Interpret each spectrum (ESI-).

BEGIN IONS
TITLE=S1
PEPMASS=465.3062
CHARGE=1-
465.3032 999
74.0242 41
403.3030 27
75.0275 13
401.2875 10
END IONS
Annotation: Ion formula C26H42NO6-; adduct and structure open. The selected precursor is its M+1 isotope peak. It comes off at 595 s. Collision energy 35.

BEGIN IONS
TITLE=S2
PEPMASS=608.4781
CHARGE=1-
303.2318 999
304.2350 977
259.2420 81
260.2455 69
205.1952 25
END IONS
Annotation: Ion formula C40H63O4-; adduct and structure open. The selected precursor is its M+1 isotope peak. It comes off at 595 s. Collision energy 35.

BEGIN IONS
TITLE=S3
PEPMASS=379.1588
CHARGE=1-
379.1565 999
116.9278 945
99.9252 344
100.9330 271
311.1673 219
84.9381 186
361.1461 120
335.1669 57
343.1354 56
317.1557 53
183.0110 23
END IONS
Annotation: Reads as metal adduct ion. It comes off at 606 s. Collision energy 35.

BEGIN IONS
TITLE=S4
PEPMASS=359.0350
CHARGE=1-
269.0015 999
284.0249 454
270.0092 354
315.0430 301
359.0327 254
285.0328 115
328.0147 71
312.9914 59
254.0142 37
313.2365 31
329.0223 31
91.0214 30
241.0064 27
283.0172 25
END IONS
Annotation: Mass differences fit CO2 to 315.0430, C2H2O3 to 285.0328. Formula candidates: C16H11N2O6S- 0.84. The first would be C16H12N2O6S as [M-H]-. Assuming C16H11N2O6S-: fragments: 315.0430 C15H11N2O4S-, 285.0328 C14H9N2O3S-. It comes off at 602 s. Collision energy 35.

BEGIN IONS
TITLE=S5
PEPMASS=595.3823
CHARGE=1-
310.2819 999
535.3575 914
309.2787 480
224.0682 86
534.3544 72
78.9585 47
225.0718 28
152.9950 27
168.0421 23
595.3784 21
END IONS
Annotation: Ion formula C29H57NO9P-; adduct and structure open. The selected precursor is its M+1 isotope peak. It comes off at 608 s. Collision energy 35.

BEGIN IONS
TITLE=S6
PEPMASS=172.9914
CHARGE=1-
93.0339 999 C6H5O- (SO3 lost)
172.9904 277 C6H5O4S- precursor
79.9568 90
128.8773 87
END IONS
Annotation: [M-H]- of C6H6O4S; probably Phenylsulfate, O=S(=O)(O)Oc1ccccc1 or a near isomer. Class: Organic sulfuric acids and derivatives. It comes off at 602 s. Collision energy 35.
Possible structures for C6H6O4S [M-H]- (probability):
  Phenylsulfate, O=S(=O)(O)Oc1ccccc1: 0.44
  O-phenolsulfonic acid, O=S(=O)(O)c1ccccc1O: 0.03
  something else: 0.53

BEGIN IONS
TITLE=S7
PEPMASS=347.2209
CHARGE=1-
279.2316 999 C18H31O2- (CHNaO2 lost)
347.2187 207 C19H32NaO4- precursor
279.1954 202 C17H27O3- (C2H5NaO lost)
301.1772 51 C17H26NaO3- (C2H6O lost)
261.1850 42 C17H25O2- (C2H7NaO2 lost)
179.1064 41 C11H15O2-
313.0451 39
135.1170 35
78.9583 35
132.0320 33
217.1951 30
315.1986 26
269.0555 21
END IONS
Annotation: A weak lead: FA 18:2, C18H32O2, [M-H+HCOONa]-. Another ion of the same compound would help confirm this. The spectrum may be mixed. It comes off at 607 s. Collision energy 35.

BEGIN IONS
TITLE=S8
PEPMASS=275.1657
275.1648 999 C17H23O3- precursor
231.1743 680 C16H23O- (CO2 lost)
79.9568 267
163.0391 59 C9H7O3-
242.9948 31
246.0344 31
102.9482 30
146.9376 25
80.9645 24
175.1116 23
207.0115 20
235.0019 19
225.9782 19
119.9877 19
66.0305 18
190.2147 17
221.1992 16
END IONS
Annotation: C17H23O3-; most likely C17H24O3 as [M-H]-. No structure assigned. A better scan would help confirm this. It comes off at 607 s. Collision energy 35.
Possible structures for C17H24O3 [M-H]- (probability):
  3,5-Di-tert-butyl-4-hydroxycinnamic acid, (E)-, CC(C)(C)c1cc(C=CC(=O)O)cc(C(C)(C)C)c1O: 0.41
  CC(C(=O)O)=C1C=C(C(C)(C)C)C(=O)C(C(C)(C)C)=C1: 0.03
  something else: 0.56

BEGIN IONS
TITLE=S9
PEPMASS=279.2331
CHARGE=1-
279.2317 999 C18H31O2- precursor
179.1068 35 C11H15O2-
261.1850 30
217.1951 26 C16H25- (C2H6O2 lost)
135.1171 18 C10H15-
189.1638 14 C14H21- (C4H10O2 lost)
163.1484 9 C12H19-
113.0965 9 C7H13O-
261.2206 5 C18H29O- (H2O lost)
END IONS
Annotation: A weak lead: FA 18:2, C18H32O2, [M-H]-. It comes off at 605 s. Collision energy 35.

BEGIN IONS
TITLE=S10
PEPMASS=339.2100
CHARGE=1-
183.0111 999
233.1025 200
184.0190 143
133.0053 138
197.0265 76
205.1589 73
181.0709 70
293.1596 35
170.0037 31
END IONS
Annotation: Ion formula C20H32ClO2-; adduct and structure open. Another ion of the same compound would help confirm this. The spectrum may be mixed. It comes off at 604 s. Collision energy 35.

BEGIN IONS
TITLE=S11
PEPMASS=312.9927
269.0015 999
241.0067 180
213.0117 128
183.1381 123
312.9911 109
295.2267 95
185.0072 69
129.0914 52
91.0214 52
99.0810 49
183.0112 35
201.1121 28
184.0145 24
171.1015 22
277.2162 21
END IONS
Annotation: Mass differences fit CO2 to 269.0015. The spectrum may be mixed. It comes off at 601 s. Collision energy 35.

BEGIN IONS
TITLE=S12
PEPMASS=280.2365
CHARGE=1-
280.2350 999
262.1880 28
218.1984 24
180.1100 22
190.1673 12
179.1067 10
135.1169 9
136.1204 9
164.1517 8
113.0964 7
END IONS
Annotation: Ion formula probably C18H31O2-. The selected precursor is its M+1 isotope peak. It comes off at 606 s. Collision energy 35.

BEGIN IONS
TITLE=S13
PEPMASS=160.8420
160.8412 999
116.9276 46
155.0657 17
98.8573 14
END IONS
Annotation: Reads as inorganic or metal-containing ion. A better scan would help confirm this. It comes off at 595 s. Collision energy 35.

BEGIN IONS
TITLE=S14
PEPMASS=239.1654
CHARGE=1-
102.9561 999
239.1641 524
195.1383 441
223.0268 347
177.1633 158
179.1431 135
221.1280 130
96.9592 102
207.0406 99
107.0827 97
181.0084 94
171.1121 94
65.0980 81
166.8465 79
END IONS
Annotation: Ion formula C14H23O3-; adduct and structure open. It comes off at 607 s. Collision energy 35.

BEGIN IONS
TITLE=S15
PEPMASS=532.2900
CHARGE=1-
464.2996 999 C26H42NO6- (CHNaO2 lost)
532.2868 497 C27H43NNaO8- precursor
486.2813 109 C26H41NNaO6- (CH2O2 lost)
74.0242 108 C2H4NO2-
468.2708 49 C26H39NNaO5- (CH2O2 + H2O lost)
402.2996 32
END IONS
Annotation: [M-H+HCOONa]- of C26H43NO6; a weak lead is glycocholic acid, CC(CCC(=O)NCC(=O)O)C1CCC2C3C(O)CC4CC(O)CCC4(C)C3CC(O)C12C or something close to it. Another ion of the same compound would help confirm this. It comes off at 598 s. Collision energy 35.

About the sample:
Organism or sample type: Homo sapiens
Acquired on: Thermo Fusion Tribrid Orbitrap
Material: colon biopsy
Clinical group: non-IBD control
Treatment: none (non-IBD control)
Sample metadata: chromatography: Reversed phase; ACQUITY UPLC CSH C18 (100 x 1 mm, 1.7 um); factor: Control; sample source: Biopsy
Title: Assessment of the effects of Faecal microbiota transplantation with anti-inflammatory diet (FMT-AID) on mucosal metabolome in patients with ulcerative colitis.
